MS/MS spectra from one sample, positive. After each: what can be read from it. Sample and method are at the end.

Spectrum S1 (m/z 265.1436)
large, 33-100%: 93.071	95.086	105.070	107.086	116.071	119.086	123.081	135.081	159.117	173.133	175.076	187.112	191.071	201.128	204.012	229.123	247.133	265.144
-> Losses from the precursor: H2O to 247.133, 2 H2O to 229.123, CH2O2 + H2O to 201.128, C6H10O4 to 119.086. Fragments with one fitting formula: 173.133 C13H17+, 159.117 C12H15+, 119.086 C9H11+, 116.071 C5H10NO2+, 107.086 C8H11+, 105.070 C8H9+, 95.086 C7H11+, 93.071 C7H9+. Eluted at 733 s.

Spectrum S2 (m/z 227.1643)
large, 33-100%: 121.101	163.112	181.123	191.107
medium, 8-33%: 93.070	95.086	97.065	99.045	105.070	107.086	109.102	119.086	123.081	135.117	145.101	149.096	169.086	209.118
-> Likely formula C13H22O3 ([M+H]+, ion C13H23O3+). Confidence 0.89. Eluted at 741 s.
Fragment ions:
  93.070: C7H9+
  95.086: C7H11+
  97.065: C6H9O+
  99.045: C5H7O2+
  105.070: C8H9+
  107.086: C8H11+
  109.102: C8H13+
  119.086: C9H11+
  121.101: C9H13+
  123.081: C8H11O+
  135.117: C10H15+ (loss of C3H8O3)
  145.101: C11H13+ (loss of C2H10O3)
  149.096: C10H13O+ (loss of C3H10O2)
  163.112: C11H15O+ (loss of C2H8O2)
  169.086: C9H13O3+ (loss of C4H10)
  181.123: C11H17O2+ (loss of C2H6O)

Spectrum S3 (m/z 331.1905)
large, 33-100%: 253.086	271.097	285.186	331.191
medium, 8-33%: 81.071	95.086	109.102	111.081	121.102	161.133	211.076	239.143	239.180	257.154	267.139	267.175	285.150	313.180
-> Ion formula C20H27O4+; adduct and structure open. Confidence 0.99. Eluted at 736 s.
Fragment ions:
  81.071: C6H9+
  95.086: C7H11+
  109.102: C8H13+
  111.081: C7H11O+
  121.102: C9H13+
  161.133: C12H17+
  239.143: C17H19O+ (loss of C3H8O3)
  239.180: C18H23+ (loss of C2H4O4)
  257.154: C17H21O2+ (loss of C3H6O2)
  267.139: C18H19O2+ (loss of C2H8O2)
  267.175: C19H23O+ (loss of CH2O2 + H2O)
  285.150: C18H21O3+ (loss of C2H6O)
  285.186: C19H25O2+ (loss of CH2O2)
  313.180: C20H25O3+ (loss of H2O)
  331.191: C20H27O4+ (precursor)

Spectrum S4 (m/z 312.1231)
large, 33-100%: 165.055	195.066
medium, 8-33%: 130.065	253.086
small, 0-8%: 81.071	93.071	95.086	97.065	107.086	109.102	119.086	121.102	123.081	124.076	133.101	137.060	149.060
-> Likely formula C18H17NO4 ([M+H]+, ion C18H18NO4+). Confidence 0.89. Eluted at 732 s.
Fragment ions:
  81.071: C6H9+
  93.071: C7H9+
  95.086: C7H11+
  107.086: C8H11+
  121.102: C9H13+
  123.081: C8H11O+
  130.065: C9H8N+
  149.060: C9H9O2+
  165.055: C9H9O3+
  195.066: C10H11O4+
  253.086: C16H13O3+ (loss of C2H5NO)

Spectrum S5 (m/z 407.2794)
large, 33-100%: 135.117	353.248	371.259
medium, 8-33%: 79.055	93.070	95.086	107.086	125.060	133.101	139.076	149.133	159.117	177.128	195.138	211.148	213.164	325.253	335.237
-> Likely CC(CCC(=O)O)C1CCC2C3C(=O)C(O)C4CC(O)CCC4(C)C3CCC12C or a close isomer (C24H38O5, [M+H]+). Class: Steroids and steroid derivatives. Confidence 0.81. Eluted at 743 s.
Fragment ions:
  79.055: C6H7+
  93.070: C7H9+
  95.086: C7H11+
  107.086: C8H11+
  125.060: C7H9O2+
  133.101: C10H13+
  135.117: C10H15+
  139.076: C8H11O2+
  149.133: C11H17+
  159.117: C12H15+
  177.128: C12H17O+
  195.138: C12H19O2+
  211.148: C16H19+
  213.164: C16H21+
  325.253: C23H33O+ (loss of CH6O4)
  335.237: C24H31O+ (loss of H8O4)
  353.248: C24H33O2+ (loss of 3 H2O)
  371.259: C24H35O3+ (loss of 2 H2O)
Ranked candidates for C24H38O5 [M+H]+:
  7-Ketodeoxycholic acid, CC(CCC(=O)O)C1CCC2C3C(=O)CC4CC(O)CCC4(C)C3CC(O)C12C, p=0.14
  3alpha,9alpha-Dihydroxy-11-oxo-5beta-cholan-24-oic Acid, CC(CCC(=O)O)C1CCC2C3CCC4CC(O)CCC4(C)C3(O)C(=O)CC12C, p=0.12
  CC(CCC(=O)O)C1CCC2C3C(=O)C(O)C4CC(O)CCC4(C)C3CCC12C, p=0.08
  CC(CCC(=O)O)C1CCC2C(CC=O)C(C3(C)CCC(O)CC3=O)CCC12C, p=0.05
  3alpha,12beta-Dihydroxy-11-oxo-5beta-cholan-24-oic Acid, CC(CCC(=O)O)C1CCC2C3CCC4CC(O)CCC4(C)C3C(=O)C(O)C12C, p=0.05
  none of these, p=0.56

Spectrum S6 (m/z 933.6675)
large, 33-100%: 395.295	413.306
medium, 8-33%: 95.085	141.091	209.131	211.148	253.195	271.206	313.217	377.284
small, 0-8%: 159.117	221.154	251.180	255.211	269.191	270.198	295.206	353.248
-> Ion formula probably C54H93O12+. Confidence 0.78. Eluted at 740 s.
Fragment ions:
  141.091: C8H13O2+
  159.117: C12H15+
  211.148: C16H19+
  221.154: C14H21O2+
  251.180: C19H23+
  253.195: C19H25+
  255.211: C19H27+
  269.191: C19H25O+
  271.206: C19H27O+
  295.206: C21H27O+
  313.217: C21H29O2+
  353.248: C24H33O2+
  377.284: C27H37O+
  395.295: C27H39O2+
  413.306: C27H41O3+

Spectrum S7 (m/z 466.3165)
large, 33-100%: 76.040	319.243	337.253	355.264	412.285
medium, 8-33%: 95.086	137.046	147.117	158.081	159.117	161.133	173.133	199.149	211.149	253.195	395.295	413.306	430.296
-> Tentatively glycohyocholic acid, CC(CCC(=O)NCC(=O)O)C1CCC2C3C(O)C(O)C4CC(O)CCC4(C)C3CCC12C (C26H43NO6, [M+H]+). Class: Steroids and steroid derivatives. Confidence 0.67. Eluted at 740 s.
Fragment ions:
  76.040: C2H6NO2+
  95.086: C7H11+
  147.117: C11H15+
  158.081: C7H12NO3+
  159.117: C12H15+
  161.133: C12H17+
  173.133: C13H17+
  199.149: C15H19+
  211.149: C16H19+
  253.195: C19H25+
  319.243: C24H31+
  337.253: C24H33O+
  355.264: C24H35O2+
  412.285: C26H38NO3+ (loss of 3 H2O)
  430.296: C26H40NO4+ (loss of 2 H2O)
Ranked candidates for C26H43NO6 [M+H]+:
  glycohyocholic acid, CC(CCC(=O)NCC(=O)O)C1CCC2C3C(O)C(O)C4CC(O)CCC4(C)C3CCC12C, p=0.67
  none of these, p=0.33

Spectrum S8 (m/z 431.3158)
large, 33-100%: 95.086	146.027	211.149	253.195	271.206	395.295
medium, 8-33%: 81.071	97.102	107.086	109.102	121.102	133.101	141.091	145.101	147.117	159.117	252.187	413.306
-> Ion formula C27H43O4+; adduct and structure open. Class: Steroids and steroid derivatives. Confidence 1.00. Eluted at 732 s.
Fragment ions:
  81.071: C6H9+
  95.086: C7H11+
  97.102: C7H13+
  107.086: C8H11+
  109.102: C8H13+
  121.102: C9H13+
  133.101: C10H13+
  141.091: C8H13O2+
  145.101: C11H13+
  147.117: C11H15+
  159.117: C12H15+
  211.149: C16H19+
  252.187: C19H24+•
  253.195: C19H25+
  271.206: C19H27O+
  395.295: C27H39O2+ (loss of 2 H2O)
  413.306: C27H41O3+ (loss of H2O)

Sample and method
Organism: Mus musculus
Instrument: Q-Exactive
Study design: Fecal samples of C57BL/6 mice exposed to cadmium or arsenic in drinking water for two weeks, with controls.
Strain: C57BL/6
Method: nanoLC Q-Exactive positive DDA
Time: 2 weeks exposure
Material: feces
Medium: drinking water
Data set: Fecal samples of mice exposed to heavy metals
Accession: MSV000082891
